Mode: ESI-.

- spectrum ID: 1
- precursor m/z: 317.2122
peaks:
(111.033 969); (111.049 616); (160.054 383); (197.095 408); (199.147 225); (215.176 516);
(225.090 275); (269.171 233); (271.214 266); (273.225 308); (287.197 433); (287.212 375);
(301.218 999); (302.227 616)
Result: Best ion formula, uncertain: C20H29O3-. Some main peaks are unassigned, so the spectrum may be mixed. Retention 2.3 min. CE 20.

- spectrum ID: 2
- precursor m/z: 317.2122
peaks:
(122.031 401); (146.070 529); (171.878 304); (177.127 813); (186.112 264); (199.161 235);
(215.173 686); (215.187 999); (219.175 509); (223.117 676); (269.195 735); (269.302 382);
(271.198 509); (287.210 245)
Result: Best ion formula, uncertain: C20H29O3-. A better scan would help confirm this. Some main peaks are unassigned, so the spectrum may be mixed. Retention 2.3 min. CE 20.

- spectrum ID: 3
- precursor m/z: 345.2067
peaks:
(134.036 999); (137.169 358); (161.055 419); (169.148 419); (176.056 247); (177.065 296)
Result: The ion is C21H29O4-. A better scan would help confirm this. Retention 2.3 min. CE 20.

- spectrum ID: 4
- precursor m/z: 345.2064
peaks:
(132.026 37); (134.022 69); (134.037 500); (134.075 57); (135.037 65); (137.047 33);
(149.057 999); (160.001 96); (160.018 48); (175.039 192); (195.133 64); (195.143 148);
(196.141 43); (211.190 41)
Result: The ion is C21H29O4-. A better scan would help confirm this. Some main peaks are unassigned, so the spectrum may be mixed. Retention 2.3 min. CE 20.

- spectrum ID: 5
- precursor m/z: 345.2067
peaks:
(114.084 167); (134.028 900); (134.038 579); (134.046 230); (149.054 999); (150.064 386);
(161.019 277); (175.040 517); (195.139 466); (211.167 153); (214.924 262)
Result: The ion is C21H29O4-. A better scan would help confirm this. Some main peaks are unassigned, so the spectrum may be mixed. Retention 2.3 min. CE 20.

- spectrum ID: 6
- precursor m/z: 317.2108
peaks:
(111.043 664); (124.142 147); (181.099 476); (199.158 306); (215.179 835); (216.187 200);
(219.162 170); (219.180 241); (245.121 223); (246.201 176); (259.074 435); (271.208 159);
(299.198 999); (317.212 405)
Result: Best ion formula, uncertain: C20H29O3-. Retention 2.2 min. CE 20.

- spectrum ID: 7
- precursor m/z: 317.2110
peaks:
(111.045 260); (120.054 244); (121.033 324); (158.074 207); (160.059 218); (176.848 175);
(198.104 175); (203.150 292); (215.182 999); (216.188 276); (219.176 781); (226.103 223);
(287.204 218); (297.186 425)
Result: Best ion formula, uncertain: C20H29O3-. A better scan would help confirm this. (p = 0.70). Retention 2.3 min. CE 20.
Peaks: 111.045 C6H7O2- | 215.182 C16H23- | 219.176 C15H23O- (loss of C5H6O2) | 287.204 C19H27O2- (loss of CH2O)

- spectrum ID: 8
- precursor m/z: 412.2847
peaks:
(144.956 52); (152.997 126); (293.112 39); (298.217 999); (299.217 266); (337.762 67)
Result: Formula candidates: C19H43NO6P- (82% of fragment height). If C19H43NO6P-: assigned ions: 298.217 C13H33NO4P-, 152.997 C3H6O5P-. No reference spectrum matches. Retention 2.4 min. CE 20.

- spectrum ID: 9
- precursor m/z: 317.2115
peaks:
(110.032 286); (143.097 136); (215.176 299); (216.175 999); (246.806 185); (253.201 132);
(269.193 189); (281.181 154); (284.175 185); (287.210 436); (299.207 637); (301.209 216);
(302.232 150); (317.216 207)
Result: Best ion formula, uncertain: C20H29O3-. Some main peaks are unassigned, so the spectrum may be mixed. Retention 2.3 min. CE 20.

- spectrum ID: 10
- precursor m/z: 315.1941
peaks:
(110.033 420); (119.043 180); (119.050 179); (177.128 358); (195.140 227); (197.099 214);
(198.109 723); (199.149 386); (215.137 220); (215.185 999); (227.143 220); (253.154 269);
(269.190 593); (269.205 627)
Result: Mass differences fit CH2O2 to 269.190. Formula: undetermined. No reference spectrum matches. Retention 2.3 min. CE 20.

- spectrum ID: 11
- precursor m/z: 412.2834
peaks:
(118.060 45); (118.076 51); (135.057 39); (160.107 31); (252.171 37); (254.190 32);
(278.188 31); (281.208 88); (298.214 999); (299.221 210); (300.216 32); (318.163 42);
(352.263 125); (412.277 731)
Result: Mass differences fit C2H4O2 to 352.263. Formula candidates: C21H38N3O5- (90% of fragment height). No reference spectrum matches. Retention 2.4 min. CE 20.

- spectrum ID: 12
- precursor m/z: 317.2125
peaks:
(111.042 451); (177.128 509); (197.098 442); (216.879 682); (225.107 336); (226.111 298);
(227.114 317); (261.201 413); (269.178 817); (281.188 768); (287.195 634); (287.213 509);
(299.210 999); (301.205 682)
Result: Best ion formula, uncertain: C20H29O3-. A better scan would help confirm this. Some main peaks are unassigned, so the spectrum may be mixed. Retention 2.2 min. CE 20.

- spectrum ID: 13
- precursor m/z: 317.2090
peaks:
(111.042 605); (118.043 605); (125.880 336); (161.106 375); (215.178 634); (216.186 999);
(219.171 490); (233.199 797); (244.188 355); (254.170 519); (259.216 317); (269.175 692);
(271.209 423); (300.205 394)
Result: Best ion formula, uncertain: C20H29O3-. A better scan would help confirm this. Some main peaks are unassigned, so the spectrum may be mixed. Retention 2.4 min. CE 20.

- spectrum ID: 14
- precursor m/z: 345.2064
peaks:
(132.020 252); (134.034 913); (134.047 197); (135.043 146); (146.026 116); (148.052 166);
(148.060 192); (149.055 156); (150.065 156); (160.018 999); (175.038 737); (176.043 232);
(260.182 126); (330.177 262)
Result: The ion is C21H29O4-. A better scan would help confirm this. Some main peaks are unassigned, so the spectrum may be mixed. Retention 2.2 min. CE 20.

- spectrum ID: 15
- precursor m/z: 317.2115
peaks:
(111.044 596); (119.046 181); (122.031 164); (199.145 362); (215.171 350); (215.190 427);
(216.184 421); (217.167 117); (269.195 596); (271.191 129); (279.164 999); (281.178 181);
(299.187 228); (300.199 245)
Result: Best ion formula, uncertain: C20H29O3-. A better scan would help confirm this. Some main peaks are unassigned, so the spectrum may be mixed. Retention 2.3 min. CE 20.

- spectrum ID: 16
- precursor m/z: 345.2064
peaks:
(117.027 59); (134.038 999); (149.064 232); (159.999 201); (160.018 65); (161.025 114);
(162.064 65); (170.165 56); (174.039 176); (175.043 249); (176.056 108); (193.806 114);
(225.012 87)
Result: Tentatively [10]-Dehydrogingerdione, CCCCCCCCCC(=O)CC(=O)C=Cc1ccc(O)c(OC)c1 (C21H30O4, [M-H]-). A better scan would help confirm this. (p = 0.69). Retention 2.3 min. CE 20.
Peaks: 161.025 C9H5O3-
Possible structures for C21H30O4 [M-H]- (probability): [10]-Dehydrogingerdione, CCCCCCCCCC(=O)CC(=O)C=Cc1ccc(O)c(OC)c1: 0.69 | something else: 0.31

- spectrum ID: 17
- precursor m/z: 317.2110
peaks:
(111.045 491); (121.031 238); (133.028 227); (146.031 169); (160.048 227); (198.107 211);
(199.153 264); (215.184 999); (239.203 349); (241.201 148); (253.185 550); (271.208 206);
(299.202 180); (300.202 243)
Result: Best ion formula, uncertain: C20H29O3-. Some main peaks are unassigned, so the spectrum may be mixed. Retention 2.3 min. CE 20.

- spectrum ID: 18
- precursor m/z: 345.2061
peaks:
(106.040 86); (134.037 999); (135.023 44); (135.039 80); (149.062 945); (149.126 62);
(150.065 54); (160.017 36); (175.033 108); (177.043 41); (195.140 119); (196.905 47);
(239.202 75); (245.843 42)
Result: Likely [10]-Dehydrogingerdione, CCCCCCCCCC(=O)CC(=O)C=Cc1ccc(O)c(OC)c1 (C21H30O4, [M-H]-). (p = 0.72). Retention 2.3 min. CE 20.
Peaks: 149.062 C9H9O2- (piece *C=Cc1ccc(O)c(OC)c1) | 195.140 C12H19O2- (piece *C(=O)CC(=O)CCCCCCCCC)
Possible structures for C21H30O4 [M-H]- (probability): [10]-Dehydrogingerdione, CCCCCCCCCC(=O)CC(=O)C=Cc1ccc(O)c(OC)c1: 0.72 | something else: 0.28

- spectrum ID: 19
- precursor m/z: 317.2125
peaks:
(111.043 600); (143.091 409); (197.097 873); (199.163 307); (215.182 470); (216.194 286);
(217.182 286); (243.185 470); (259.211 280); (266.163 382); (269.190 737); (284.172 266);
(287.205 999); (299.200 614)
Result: Best ion formula, uncertain: C20H29O3-. Retention 2.2 min. CE 20.

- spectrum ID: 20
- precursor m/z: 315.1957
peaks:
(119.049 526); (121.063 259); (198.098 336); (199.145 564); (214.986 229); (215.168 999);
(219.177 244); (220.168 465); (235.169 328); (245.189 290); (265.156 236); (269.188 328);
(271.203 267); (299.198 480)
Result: Mass differences fit CH2O2 to 269.188. Formula: undetermined. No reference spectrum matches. Retention 2.4 min. CE 20.

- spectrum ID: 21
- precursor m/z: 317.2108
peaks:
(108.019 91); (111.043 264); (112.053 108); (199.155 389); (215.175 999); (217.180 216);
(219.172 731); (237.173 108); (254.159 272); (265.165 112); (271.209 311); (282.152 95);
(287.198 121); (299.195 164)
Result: Best ion formula, uncertain: C20H29O3-. A better scan would help confirm this. Some main peaks are unassigned, so the spectrum may be mixed. Retention 2.2 min. CE 20.

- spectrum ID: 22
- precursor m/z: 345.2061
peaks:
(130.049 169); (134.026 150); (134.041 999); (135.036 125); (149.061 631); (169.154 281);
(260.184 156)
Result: Best ion formula, uncertain: C21H29O4-. Some main peaks are unassigned, so the spectrum may be mixed. Retention 2.3 min. CE 20.

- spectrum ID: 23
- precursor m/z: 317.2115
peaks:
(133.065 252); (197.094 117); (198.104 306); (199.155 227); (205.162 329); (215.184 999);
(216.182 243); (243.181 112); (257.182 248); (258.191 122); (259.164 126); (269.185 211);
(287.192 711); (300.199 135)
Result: Best ion formula, uncertain: C20H29O3-. A better scan would help confirm this. Some main peaks are unassigned, so the spectrum may be mixed. Retention 2.3 min. CE 20.

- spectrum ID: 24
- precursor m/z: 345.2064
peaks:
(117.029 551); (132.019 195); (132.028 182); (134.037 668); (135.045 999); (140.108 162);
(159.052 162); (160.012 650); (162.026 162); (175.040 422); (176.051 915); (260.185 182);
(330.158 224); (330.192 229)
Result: Likely formula C21H30O4 ([M-H]-, ion C21H29O4-). Some main peaks are unassigned, so the spectrum may be mixed. Retention 2.2 min. CE 20.

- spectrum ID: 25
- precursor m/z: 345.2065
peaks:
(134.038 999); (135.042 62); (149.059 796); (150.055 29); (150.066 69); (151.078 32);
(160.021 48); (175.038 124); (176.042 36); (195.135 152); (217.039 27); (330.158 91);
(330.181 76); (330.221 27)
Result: Tentatively [10]-Dehydrogingerdione, CCCCCCCCCC(=O)CC(=O)C=Cc1ccc(O)c(OC)c1 (C21H30O4, [M-H]-). A better scan would help confirm this. (p = 0.69). Retention 2.2 min. CE 20.
Peaks: 149.059 C9H9O2- | 175.038 C10H7O3-
Possible structures for C21H30O4 [M-H]- (probability): [10]-Dehydrogingerdione, CCCCCCCCCC(=O)CC(=O)C=Cc1ccc(O)c(OC)c1: 0.69 | something else: 0.31

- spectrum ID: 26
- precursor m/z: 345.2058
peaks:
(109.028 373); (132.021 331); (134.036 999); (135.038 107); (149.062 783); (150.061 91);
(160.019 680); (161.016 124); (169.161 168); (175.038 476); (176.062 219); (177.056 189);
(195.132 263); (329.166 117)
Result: Tentatively [10]-Dehydrogingerdione, CCCCCCCCCC(=O)CC(=O)C=Cc1ccc(O)c(OC)c1 (C21H30O4, [M-H]-). A better scan would help confirm this. (p = 0.69). Retention 2.3 min. CE 20.
Peaks: 109.028 C6H5O2- | 149.062 C9H9O2- | 169.161 C11H21O- | 175.038 C10H7O3- | 177.056 C10H9O3-
Possible structures for C21H30O4 [M-H]- (probability): [10]-Dehydrogingerdione, CCCCCCCCCC(=O)CC(=O)C=Cc1ccc(O)c(OC)c1: 0.69 | something else: 0.31

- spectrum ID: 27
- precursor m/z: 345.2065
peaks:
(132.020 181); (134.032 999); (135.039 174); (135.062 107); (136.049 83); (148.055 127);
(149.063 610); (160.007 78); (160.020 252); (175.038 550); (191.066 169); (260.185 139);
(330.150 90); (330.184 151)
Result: Best ion formula, uncertain: C21H29O4-. A better scan would help confirm this. Some main peaks are unassigned, so the spectrum may be mixed. Retention 2.2 min. CE 20.

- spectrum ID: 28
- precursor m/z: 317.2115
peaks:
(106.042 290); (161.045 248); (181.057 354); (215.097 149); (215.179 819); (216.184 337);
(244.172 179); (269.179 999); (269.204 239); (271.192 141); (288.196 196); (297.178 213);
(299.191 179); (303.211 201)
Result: Best ion formula, uncertain: C20H29O3-. A better scan would help confirm this. Some main peaks are unassigned, so the spectrum may be mixed. Retention 2.3 min. CE 20.

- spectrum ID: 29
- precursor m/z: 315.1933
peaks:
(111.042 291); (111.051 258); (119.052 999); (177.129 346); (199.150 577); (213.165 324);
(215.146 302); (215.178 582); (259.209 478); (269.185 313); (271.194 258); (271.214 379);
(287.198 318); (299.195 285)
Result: Mass differences fit CO to 287.198. Formula candidates: C15H27N2O5- (56% of fragment height). If C15H27N2O5-: main product ions: 287.198 C14H27N2O4-, 269.185 C14H25N2O3-, 215.178 C11H23N2O2-, 177.129 C12H17O-, 119.052 C8H7O-. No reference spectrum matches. Retention 2.3 min. CE 20.

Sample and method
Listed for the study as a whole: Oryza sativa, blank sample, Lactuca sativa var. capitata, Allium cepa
Mass spectrometer: Waters Xevo G2 Q-Tof
Run details: tissue: rhizome; organism: Zingiber officinale
Study: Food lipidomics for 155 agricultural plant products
